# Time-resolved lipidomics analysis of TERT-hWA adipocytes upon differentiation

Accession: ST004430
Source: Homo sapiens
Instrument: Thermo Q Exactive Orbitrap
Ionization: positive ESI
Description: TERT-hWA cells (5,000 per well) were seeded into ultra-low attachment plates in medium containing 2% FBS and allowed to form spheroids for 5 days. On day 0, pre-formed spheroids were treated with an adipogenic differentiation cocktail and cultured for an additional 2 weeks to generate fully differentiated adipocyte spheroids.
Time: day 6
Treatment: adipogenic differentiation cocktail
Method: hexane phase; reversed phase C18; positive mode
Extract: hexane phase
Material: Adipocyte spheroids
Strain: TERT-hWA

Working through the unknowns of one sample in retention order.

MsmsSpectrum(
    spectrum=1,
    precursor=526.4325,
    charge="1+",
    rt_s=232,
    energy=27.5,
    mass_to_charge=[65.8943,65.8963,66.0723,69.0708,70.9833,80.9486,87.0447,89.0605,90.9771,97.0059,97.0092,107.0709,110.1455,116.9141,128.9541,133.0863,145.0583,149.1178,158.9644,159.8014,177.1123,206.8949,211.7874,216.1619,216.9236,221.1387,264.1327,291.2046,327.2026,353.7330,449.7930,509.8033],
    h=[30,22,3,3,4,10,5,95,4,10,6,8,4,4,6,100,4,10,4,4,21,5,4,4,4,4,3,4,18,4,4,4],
    label=["","","","","","","C4H7O2+","","","","","C4H11O3+","","","","","","C7H17O3+","","","","","","","","","","","C14H31O8+","","",""]
)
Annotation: Ion C27H60NO8+, likely [M+NH4]+ of C27H56O8; structure open. Class: Organooxygen compounds.
Structure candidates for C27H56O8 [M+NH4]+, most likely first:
CCCCCCCCCCCCCOCCOCCOCCOCCOCCOCCOCCO 0.27
CC(C)CCCCCCCCCCOCCOCCOCCOCCOCCOCCOCCO 0.07
CCCCCCCCCCCC(C)OCCOCCOCCOCCOCCOCCOCCO (in silico) 0.04
none of these 0.62

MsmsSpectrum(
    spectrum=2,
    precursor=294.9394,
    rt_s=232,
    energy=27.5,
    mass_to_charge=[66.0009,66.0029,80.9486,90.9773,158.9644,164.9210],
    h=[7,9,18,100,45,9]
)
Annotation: Reads as inorganic or metal-containing ion.

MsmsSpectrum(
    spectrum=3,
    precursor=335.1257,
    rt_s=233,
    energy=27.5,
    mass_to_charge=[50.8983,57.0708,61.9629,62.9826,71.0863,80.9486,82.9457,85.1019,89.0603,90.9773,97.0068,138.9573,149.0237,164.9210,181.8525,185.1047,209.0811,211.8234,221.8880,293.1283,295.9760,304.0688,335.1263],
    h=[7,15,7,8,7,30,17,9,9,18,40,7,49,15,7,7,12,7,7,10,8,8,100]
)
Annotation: Composition C19H20NaO4+; not identified further. This ion alone may not settle the call. The spectrum may be mixed.

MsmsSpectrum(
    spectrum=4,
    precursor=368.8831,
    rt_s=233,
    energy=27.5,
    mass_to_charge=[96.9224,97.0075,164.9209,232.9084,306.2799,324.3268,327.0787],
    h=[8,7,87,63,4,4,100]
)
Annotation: Reads as inorganic or metal-containing ion. The spectrum may be mixed.

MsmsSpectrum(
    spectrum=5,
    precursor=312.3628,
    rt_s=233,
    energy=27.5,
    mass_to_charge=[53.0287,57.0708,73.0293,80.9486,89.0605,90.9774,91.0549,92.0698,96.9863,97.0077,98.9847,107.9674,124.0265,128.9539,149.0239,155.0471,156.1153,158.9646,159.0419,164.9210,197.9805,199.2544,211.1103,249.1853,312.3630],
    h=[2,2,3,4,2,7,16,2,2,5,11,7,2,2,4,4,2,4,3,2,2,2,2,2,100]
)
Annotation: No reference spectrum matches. Formula: undetermined. Low-mass fragments fit 91.0549 C7H7+, 89.0605 C4H9O2+. Possible markers: 91.0549 (benzyl or tropylium). The spectrum may be mixed.

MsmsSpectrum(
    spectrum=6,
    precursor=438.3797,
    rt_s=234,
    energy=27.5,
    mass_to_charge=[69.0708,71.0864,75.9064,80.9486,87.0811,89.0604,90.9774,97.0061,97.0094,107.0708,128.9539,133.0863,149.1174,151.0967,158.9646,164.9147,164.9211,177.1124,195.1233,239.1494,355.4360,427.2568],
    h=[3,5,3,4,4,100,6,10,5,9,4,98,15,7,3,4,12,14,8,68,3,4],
    label=["","C5H11+","","","","","","","","C4H11O3+","","","C7H17O3+","C6H15O4+","","","","","C8H19O5+","C10H23O6+","",""]
)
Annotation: Ion C23H52NO6+, likely [M+NH4]+ of C23H48O6; structure open. Class: Organooxygen compounds.
Structure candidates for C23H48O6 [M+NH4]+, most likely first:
2-[2-[2-[2-(2-tridecoxyethoxy)ethoxy]ethoxy]ethoxy]ethanol, CCCCCCCCCCCCCOCCOCCOCCOCCOCCO 0.13
CCCCCCCCCCCC(C)OCCOCCOCCOCCOCCO (in silico) 0.08
CCCCCCCC(CCCCC)OCCOCCOCCOCCOCCO 0.03
none of these 0.76

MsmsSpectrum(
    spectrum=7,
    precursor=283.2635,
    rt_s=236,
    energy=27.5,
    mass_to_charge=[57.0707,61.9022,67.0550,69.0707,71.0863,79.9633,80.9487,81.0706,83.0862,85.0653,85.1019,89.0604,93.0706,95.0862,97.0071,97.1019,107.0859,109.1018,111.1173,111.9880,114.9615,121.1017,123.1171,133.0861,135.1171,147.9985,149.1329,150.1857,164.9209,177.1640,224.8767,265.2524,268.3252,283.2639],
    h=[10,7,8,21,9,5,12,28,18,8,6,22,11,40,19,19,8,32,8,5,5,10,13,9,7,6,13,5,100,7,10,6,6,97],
    label=["C4H9+","","C5H7+","C5H9+","C5H11+","","","C6H9+","C6H11+","C5H9O+","C6H13+","","C7H9+","C7H11+","","C7H13+","C8H11+","C8H13+","C8H15+","","","C9H13+","C9H15+","","C10H15+","","C11H17+","","","","","","","precursor"]
)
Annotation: Ion C18H35O2+, likely [M+H]+ of C18H34O2; structure open.

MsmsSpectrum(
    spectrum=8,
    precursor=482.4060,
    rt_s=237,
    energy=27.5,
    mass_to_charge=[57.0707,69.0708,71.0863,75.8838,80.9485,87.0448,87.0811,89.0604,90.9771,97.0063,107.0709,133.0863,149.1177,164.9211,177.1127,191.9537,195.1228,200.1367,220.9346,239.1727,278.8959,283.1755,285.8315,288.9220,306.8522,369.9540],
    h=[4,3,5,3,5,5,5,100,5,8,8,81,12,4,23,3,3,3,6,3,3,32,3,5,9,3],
    label=["","","C5H11+","","","C4H7O2+","C5H11O+","","","","C4H11O3+","","C7H17O3+","","","","","","","","","C12H27O7+","","","",""]
)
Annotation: Ion C25H56NO7+, likely [M+NH4]+ of C25H52O7; structure open. Class: Organooxygen compounds.
Structure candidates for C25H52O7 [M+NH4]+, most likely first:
CCCCCCCCCCCCCOCCOCCOCCOCCOCCOCCO 0.27
CCCCCCCCCCCC(C)OCCOCCOCCOCCOCCOCCO (in silico) 0.08
none of these 0.65

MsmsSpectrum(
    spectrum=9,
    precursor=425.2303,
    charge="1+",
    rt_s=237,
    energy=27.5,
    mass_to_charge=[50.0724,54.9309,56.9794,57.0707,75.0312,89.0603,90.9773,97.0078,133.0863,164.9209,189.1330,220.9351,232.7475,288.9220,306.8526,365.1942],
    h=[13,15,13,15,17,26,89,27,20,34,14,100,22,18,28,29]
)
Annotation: Composition C21H38KO6+; not identified further. This ion alone may not settle the call. Some main peaks are unassigned, so the spectrum may be mixed.

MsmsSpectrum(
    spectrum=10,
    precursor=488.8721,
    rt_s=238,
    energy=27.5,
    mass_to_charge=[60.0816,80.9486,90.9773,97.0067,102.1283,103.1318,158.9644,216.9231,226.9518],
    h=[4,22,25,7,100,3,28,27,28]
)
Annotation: Likely salt cluster ion: C6H6O12ClNa8+.

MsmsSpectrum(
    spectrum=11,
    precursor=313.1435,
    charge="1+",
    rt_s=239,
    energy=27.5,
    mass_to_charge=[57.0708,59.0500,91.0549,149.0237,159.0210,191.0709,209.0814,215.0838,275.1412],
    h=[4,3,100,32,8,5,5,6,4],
    label=["","","C7H7+","C8H5O3+","","C11H11O3+","C11H13O4+","",""]
)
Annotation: Likely Benzyl butyl phthalate, CCCCOC(=O)c1ccccc1C(=O)OCc1ccccc1 or a close isomer (C19H20O4, [M+H]+). Class: Benzene and substituted derivatives.
Structure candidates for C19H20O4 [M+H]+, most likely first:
Benzyl butyl phthalate, CCCCOC(=O)c1ccccc1C(=O)OCc1ccccc1 0.83
none of these 0.17

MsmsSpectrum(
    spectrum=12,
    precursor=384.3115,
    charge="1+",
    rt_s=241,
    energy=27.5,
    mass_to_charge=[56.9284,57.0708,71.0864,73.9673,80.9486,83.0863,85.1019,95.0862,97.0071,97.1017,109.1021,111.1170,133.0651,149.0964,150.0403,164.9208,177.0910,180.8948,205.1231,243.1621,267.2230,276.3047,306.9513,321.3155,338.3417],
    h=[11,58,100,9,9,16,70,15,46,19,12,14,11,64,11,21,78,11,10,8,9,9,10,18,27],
    label=["","C4H9+","C5H11+","","","C6H11+","C6H13+","C7H11+","","C7H13+","C8H13+","C8H15+","C9H9O+","C10H13O+","","","C11H13O2+","","C13H17O2+","","","","","",""]
)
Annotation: Tentative composition C22H42NO4+.

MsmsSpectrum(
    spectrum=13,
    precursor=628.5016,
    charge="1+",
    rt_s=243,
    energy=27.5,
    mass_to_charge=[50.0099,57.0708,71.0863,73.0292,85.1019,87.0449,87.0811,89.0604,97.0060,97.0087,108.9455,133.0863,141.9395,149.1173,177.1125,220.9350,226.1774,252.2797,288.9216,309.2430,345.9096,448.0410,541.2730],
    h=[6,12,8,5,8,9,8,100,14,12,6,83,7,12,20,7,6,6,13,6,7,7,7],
    label=["","C4H9+","C5H11+","C3H5O2+","C6H13+","C4H7O2+","C5H11O+","C4H9O2+","","","","C6H13O3+","","C7H17O3+","C8H17O4+","","","","","C19H33O3+","","",""]
)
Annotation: Ion C32H70NO10+, likely [M+NH4]+ of C32H66O10; structure open. Class: Organooxygen compounds.
Structure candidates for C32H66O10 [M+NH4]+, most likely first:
CCCCCCCCCCCCCCOCCOCCOCCOCCOCCOCCOCCOCCOCCO 0.46
none of these 0.54

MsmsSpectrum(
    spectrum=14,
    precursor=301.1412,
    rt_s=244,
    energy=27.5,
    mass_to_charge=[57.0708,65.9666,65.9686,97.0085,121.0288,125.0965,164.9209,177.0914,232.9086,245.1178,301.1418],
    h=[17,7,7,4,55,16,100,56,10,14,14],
    label=["C4H9+","","","","C7H5O2+","C8H13O+","","C11H13O2+","","C15H17O3+ loss of CH5NaO","precursor"]
)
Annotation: Ion C16H22NaO4+, likely [M+Na]+ of C16H22O4; structure open. Class: Benzene and substituted derivatives. This ion alone may not settle the call.

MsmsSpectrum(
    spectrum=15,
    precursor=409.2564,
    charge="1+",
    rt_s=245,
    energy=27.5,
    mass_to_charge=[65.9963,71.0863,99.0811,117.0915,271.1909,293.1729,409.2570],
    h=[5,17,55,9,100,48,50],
    label=["","C5H11+","C6H11O+","C6H13O2+","C15H27O4+","C15H26NaO4+","precursor"]
)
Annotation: Likely Tricaproin (C6:0), CCCCCC(=O)OCC(COC(=O)CCCCC)OC(=O)CCCCC (C21H38O6, [M+Na]+). Class: Glycerolipids.
Structure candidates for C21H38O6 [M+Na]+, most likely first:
Tricaproin (C6:0), CCCCCC(=O)OCC(COC(=O)CCCCC)OC(=O)CCCCC 0.71
2,3-bis(2-methylpentanoyloxy)propyl 2-methylpentanoate, CCCC(C)C(=O)OCC(COC(=O)C(C)CCC)OC(=O)C(C)CCC 0.04
2,3-bis(2-ethylbutanoyloxy)propyl 2-ethylbutanoate, CCC(CC)C(=O)OCC(COC(=O)C(CC)CC)OC(=O)C(CC)CC 0.04
none of these 0.21
